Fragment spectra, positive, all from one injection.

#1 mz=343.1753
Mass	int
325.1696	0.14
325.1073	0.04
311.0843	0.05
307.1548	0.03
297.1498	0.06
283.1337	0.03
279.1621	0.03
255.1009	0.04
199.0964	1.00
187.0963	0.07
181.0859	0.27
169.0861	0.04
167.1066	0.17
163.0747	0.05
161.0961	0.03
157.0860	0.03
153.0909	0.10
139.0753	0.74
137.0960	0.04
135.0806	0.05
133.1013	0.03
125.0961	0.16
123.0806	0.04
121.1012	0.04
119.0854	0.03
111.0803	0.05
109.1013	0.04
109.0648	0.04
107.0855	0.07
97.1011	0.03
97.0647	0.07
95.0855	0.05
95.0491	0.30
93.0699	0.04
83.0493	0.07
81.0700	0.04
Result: Best ion formula, uncertain: C17H27O7+. Eluted at 6.7 min.

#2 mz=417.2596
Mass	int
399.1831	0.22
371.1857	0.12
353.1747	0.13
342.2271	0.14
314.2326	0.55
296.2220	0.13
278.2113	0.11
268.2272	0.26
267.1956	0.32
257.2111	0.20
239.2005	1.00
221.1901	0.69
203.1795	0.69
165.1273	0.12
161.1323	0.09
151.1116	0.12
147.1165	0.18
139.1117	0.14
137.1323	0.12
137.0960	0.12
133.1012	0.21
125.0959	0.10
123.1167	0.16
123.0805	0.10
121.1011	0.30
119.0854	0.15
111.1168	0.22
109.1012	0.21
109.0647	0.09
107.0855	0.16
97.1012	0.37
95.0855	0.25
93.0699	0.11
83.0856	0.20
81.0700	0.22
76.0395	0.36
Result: Neutral losses: C2H5NO2 to 342.2271. Small ions: 133.1012 C10H13+, 111.1168 C8H15+, 109.1012 C8H13+, 97.1012 C7H13+, 95.0855 C7H11+, 83.0856 C6H11+, 81.0700 C6H9+, 76.0395 C2H6NO2+. Formula candidates: C20H37N2O7+, score 0.69. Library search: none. Eluted at 6.7 min.

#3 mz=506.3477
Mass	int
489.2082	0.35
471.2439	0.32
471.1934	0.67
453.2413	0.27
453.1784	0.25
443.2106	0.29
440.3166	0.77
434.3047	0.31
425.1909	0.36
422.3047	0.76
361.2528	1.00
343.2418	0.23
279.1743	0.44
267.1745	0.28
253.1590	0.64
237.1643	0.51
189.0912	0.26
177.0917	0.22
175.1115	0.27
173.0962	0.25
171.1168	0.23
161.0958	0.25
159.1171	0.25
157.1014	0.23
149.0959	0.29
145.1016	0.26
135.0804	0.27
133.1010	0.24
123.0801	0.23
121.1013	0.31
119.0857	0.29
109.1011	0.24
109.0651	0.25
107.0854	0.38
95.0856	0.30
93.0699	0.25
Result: Composition C29H48NO6+; not identified further. A better scan would help confirm this. Eluted at 7.1 min.

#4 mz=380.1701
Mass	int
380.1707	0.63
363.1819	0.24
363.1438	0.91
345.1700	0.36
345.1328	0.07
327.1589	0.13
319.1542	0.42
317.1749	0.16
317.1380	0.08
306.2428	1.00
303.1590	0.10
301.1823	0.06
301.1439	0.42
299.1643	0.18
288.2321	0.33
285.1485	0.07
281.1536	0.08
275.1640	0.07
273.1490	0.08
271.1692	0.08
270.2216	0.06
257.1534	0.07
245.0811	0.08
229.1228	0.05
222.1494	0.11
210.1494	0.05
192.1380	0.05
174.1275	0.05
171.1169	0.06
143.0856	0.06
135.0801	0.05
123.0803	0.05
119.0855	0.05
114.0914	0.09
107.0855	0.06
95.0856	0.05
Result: Neutral losses: NH3 to 363.1438. C19H26NO7+; most likely C19H22O7 as [M+NH4]+. No structure assigned. Eluted at 7.2 min.

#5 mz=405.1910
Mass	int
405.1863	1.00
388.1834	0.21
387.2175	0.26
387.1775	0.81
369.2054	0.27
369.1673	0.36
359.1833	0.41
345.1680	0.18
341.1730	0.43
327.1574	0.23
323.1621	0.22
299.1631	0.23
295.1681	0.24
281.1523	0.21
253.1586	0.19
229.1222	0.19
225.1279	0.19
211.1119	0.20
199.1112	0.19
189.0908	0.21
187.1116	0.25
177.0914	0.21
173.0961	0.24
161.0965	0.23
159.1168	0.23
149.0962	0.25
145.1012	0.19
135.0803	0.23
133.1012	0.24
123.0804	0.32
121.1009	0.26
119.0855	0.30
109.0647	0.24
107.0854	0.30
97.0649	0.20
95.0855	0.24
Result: Neutral losses: C6H12O6 to 225.1279. Small ions: 149.0962 C10H13O+, 135.0803 C9H11O+, 133.1012 C10H13+, 123.0804 C8H11O+, 119.0855 C9H11+, 109.0647 C7H9O+, 107.0854 C8H11+, 95.0855 C7H11+. Formula: undetermined. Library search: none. Eluted at 7.2 min.

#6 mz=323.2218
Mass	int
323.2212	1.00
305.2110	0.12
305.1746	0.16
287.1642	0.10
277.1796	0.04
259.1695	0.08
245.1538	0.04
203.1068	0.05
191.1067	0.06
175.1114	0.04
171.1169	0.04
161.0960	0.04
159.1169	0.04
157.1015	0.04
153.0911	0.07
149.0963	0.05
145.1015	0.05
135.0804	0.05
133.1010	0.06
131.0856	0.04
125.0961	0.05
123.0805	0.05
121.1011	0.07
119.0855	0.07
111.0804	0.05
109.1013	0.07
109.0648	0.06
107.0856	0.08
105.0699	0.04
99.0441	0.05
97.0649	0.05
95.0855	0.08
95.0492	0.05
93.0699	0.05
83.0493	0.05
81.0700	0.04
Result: Neutral losses: H2O to 305.2110, C2H6O to 277.1796. Composition C19H31O4+; not identified further. Eluted at 7.4 min.

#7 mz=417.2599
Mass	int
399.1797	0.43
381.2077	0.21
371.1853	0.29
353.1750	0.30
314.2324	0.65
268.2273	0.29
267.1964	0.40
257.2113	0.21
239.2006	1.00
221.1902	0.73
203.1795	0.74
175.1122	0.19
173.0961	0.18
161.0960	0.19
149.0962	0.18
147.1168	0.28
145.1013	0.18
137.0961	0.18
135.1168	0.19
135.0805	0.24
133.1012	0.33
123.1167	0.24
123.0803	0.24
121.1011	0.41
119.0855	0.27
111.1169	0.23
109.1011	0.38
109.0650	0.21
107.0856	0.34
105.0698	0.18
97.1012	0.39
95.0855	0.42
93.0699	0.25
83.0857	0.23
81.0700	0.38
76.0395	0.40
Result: Small ions: 147.1168 C11H15+, 133.1012 C10H13+, 109.1011 C8H13+, 107.0856 C8H11+, 97.1012 C7H13+, 95.0855 C7H11+, 81.0700 C6H9+, 76.0395 C2H6NO2+. Formula candidates: C20H37N2O7+, score 0.39. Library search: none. Eluted at 7.4 min.

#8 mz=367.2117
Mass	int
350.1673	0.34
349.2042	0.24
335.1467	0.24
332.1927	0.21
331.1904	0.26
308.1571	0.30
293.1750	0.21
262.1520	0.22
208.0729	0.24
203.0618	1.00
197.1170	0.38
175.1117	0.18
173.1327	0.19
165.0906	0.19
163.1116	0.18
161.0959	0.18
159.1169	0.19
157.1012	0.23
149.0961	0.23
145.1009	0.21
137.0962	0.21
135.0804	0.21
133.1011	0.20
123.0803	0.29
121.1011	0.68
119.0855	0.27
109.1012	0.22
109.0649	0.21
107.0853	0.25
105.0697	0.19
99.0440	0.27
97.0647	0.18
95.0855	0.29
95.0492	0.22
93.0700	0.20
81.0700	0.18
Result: Neutral losses: 2 H2O to 331.1904. C20H31O6+; most likely C20H30O6 as [M+H]+. No structure assigned. Eluted at 7.5 min.

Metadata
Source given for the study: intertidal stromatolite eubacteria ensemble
Acquired on: Q Exactive
Material: pool water (dissolved organic matter)
Extract: methanol (100%)
Setting: stromatolite barrage pool
Site: S4
Method: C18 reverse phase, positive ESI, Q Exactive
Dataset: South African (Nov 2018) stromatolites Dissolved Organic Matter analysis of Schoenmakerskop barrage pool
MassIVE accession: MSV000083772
